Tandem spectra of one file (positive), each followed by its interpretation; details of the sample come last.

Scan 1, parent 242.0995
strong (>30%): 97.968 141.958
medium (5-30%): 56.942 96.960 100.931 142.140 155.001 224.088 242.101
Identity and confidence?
Ion formula C9H17NNaO5+; adduct and structure open. This ion alone may not settle the call. Some main peaks are unassigned, so the spectrum may be mixed. Eluted at 0.6 min.

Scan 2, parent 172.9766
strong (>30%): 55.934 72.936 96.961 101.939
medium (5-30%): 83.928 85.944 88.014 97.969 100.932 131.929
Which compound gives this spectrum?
Reads as inorganic or metal-containing ion. Confidence 0.80. Eluted at 0.3 min.

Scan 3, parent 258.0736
strong (>30%): 80.965 140.069 [C7H10NO2+]
medium (5-30%): 68.997 [C3HO2+] 80.984 140.107 [C8H14NO+] 140.131
What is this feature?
Ion formula C9H17KNO5+; adduct and structure open. This ion alone may not settle the call. Confidence 0.98. Eluted at 0.6 min.

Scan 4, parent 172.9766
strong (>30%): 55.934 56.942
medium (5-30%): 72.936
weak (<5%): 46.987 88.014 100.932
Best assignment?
Reads as inorganic or metal-containing ion. Confidence 0.80. Eluted at 0.2 min.

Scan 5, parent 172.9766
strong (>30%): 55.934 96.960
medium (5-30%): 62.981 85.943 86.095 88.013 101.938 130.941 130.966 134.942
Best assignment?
Reads as inorganic or metal-containing ion. Confidence 0.80. Eluted at 0.4 min.

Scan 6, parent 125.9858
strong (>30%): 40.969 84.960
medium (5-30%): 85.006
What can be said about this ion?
Reads as inorganic or metal-containing ion. Confidence 0.80. Eluted at 0.3 min.

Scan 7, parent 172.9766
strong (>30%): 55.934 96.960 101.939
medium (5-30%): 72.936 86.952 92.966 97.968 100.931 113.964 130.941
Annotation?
Reads as inorganic or metal-containing ion. Confidence 0.80. Eluted at 0.3 min.

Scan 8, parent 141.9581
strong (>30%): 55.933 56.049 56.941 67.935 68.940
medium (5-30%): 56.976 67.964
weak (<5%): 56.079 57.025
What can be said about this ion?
Reads as inorganic or metal-containing ion. A better scan would help confirm this. Confidence 0.78. Eluted at 0.4 min.

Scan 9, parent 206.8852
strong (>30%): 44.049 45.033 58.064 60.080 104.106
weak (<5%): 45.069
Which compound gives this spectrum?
No confident match or formula. Eluted at 0.5 min.

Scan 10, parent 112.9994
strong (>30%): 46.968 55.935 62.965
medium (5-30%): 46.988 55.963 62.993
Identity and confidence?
Ion CH6O4P+, likely [M+H]+ of CH5O4P; structure open. Some main peaks are unassigned, so the spectrum may be mixed. Eluted at 0.6 min.

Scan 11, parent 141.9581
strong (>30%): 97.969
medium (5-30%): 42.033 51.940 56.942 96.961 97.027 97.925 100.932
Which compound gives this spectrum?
Reads as inorganic or metal-containing ion. Confidence 0.80. Eluted at 0.4 min.

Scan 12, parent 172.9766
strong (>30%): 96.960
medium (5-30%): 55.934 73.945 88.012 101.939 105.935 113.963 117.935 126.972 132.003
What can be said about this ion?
Reads as inorganic or metal-containing ion. Confidence 0.80. Eluted at 0.3 min.

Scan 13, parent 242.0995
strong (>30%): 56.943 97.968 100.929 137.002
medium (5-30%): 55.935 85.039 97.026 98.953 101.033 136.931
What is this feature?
Ion formula C9H17NNaO5+; adduct and structure open. This ion alone may not settle the call. Some main peaks are unassigned, so the spectrum may be mixed. Eluted at 0.6 min.

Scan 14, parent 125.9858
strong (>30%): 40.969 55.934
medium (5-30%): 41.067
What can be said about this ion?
Reads as inorganic or metal-containing ion. A better scan would help confirm this. Confidence 0.70. Eluted at 0.3 min.

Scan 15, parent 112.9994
strong (>30%): 62.962 80.974 [H2O3P+]
medium (5-30%): 46.966 95.012
weak (<5%): 63.003 81.021
Which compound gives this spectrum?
[M+H]+ of CH5O4P; best candidate, uncertain: Methyl dihydrogen phosphate, COP(=O)(O)O. Likely class: Organic phosphoric acids and derivatives. Confidence 0.59. Eluted at 0.5 min.
Possible structures for CH5O4P [M+H]+ (probability): 59% Methyl dihydrogen phosphate, COP(=O)(O)O; 41% none of these

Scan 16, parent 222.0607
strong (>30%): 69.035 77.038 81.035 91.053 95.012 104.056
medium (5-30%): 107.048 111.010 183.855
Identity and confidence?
Best ion formula, uncertain: C7H12NO7+. A better scan would help confirm this. Eluted at 0.6 min.

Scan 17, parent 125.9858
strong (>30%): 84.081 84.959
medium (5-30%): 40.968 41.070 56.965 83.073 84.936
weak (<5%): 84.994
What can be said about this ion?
Reads as inorganic or metal-containing ion. Confidence 0.80. Eluted at 0.4 min.

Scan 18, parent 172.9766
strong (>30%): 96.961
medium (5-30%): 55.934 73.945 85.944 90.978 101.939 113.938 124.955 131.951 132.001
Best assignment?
Reads as inorganic or metal-containing ion. Confidence 0.80. Eluted at 0.4 min.

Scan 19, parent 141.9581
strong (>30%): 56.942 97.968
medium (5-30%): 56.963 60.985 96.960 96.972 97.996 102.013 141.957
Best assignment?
Reads as inorganic or metal-containing ion. Confidence 0.80. Eluted at 0.4 min.

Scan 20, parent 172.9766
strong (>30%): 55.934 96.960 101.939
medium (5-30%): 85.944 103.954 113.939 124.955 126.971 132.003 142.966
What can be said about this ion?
Reads as inorganic or metal-containing ion. Confidence 0.80. Eluted at 0.3 min.

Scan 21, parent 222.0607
strong (>30%): 53.038 [C4H5+] 69.032 [C4H5O+] 95.012 [C5H3O2+] 113.022 [C5H5O3+] 117.069 119.048 123.004
medium (5-30%): 82.037 169.014 [C7H5O5+] 181.026
Annotation?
Best ion formula, uncertain: C7H12NO7+. A better scan would help confirm this. Confidence 0.69. Eluted at 0.6 min.

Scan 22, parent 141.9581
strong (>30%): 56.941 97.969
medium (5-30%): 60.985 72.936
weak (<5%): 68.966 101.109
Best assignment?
Reads as inorganic or metal-containing ion. Confidence 0.80. Eluted at 0.4 min.

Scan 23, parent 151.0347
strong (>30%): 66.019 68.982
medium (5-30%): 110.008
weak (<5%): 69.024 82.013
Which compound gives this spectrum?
Best ion formula, uncertain: C3H7N2O5+. This ion alone may not settle the call. Some main peaks are unassigned, so the spectrum may be mixed. Eluted at 0.4 min.

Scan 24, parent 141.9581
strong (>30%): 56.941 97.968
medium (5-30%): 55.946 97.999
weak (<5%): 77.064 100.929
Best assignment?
Reads as inorganic or metal-containing ion. Confidence 0.80. Eluted at 0.3 min.

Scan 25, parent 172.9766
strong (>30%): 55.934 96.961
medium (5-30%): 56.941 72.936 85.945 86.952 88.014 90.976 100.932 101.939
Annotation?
Reads as inorganic or metal-containing ion. Confidence 0.80. Eluted at 0.4 min.

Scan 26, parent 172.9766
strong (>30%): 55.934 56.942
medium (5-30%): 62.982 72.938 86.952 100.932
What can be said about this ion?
Reads as inorganic or metal-containing ion. Confidence 0.80. Eluted at 0.2 min.

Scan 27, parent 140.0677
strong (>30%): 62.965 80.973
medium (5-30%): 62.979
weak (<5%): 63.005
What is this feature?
Reads as inorganic or metal-containing ion. A better scan would help confirm this. Confidence 0.74. Eluted at 0.3 min.

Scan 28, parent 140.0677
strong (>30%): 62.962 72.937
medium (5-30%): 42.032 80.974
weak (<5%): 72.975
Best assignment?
Reads as inorganic or metal-containing ion. A better scan would help confirm this. Confidence 0.72. Eluted at 0.2 min.

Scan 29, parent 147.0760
strong (>30%): 41.038 [C3H5+] 56.049 [C3H6N+]
medium (5-30%): 40.017 [C2H2N+] 44.050 [C2H6N+] 46.028 [CH4NO+] 84.045 [C4H6NO+]
weak (<5%): 43.041 55.017 [C3H3O+] 56.078 58.998
What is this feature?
Likely Glutamine, NC(=O)CCC(N)C(=O)O (C5H10N2O3, [M+H]+). Confidence 0.87. Eluted at 0.5 min.
Possible structures for C5H10N2O3 [M+H]+ (probability): 87% Glutamine, NC(=O)CCC(N)C(=O)O; 13% none of these

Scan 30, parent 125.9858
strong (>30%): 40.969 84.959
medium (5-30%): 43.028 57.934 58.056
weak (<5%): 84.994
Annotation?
Reads as inorganic or metal-containing ion. A better scan would help confirm this. Confidence 0.65. Eluted at 0.7 min.

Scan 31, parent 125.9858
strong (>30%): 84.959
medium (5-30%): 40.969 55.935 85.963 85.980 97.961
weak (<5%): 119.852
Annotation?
Reads as inorganic or metal-containing ion. Confidence 0.80. Eluted at 0.7 min.

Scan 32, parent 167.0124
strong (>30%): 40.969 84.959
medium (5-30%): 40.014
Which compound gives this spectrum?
Reads as inorganic or metal-containing ion. Confidence 0.80. Eluted at 0.4 min.

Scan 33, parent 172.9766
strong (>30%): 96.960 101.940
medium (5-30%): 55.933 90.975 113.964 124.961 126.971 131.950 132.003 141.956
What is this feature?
Reads as inorganic or metal-containing ion. Confidence 0.80. Eluted at 0.3 min.

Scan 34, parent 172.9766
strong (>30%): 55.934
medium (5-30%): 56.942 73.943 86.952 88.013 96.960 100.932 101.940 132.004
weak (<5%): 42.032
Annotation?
Reads as inorganic or metal-containing ion. Confidence 0.80. Eluted at 0.2 min.

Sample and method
Organism or sample type: Thapsia garganica
Preparation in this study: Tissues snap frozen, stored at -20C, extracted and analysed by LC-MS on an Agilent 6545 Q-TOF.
Data set: Thapsia Chemical Defense
